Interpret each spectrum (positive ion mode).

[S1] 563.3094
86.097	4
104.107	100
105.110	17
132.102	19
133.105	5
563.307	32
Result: Fragments with one fitting formula: 132.102 C6H14NO2+, 104.107 C5H14NO+. It comes off at 10.1 min.

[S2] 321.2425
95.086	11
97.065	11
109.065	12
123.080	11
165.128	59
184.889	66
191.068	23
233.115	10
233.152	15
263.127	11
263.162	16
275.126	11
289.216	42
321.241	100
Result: Ion formula C20H33O3+; adduct and structure open. This scan alone may not settle the call. It comes off at 10.7 min.

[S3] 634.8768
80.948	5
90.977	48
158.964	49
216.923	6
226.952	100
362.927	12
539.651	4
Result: Reads as inorganic or metal-containing ion. Estimated probability 0.80. It comes off at 13.1 min.

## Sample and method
Species named by the depositors: Coral
Mass spectrometer: Q Exactive
Study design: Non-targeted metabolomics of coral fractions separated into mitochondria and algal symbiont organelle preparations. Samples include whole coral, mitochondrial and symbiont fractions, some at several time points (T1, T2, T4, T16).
Project: Coral Organelles
Accession: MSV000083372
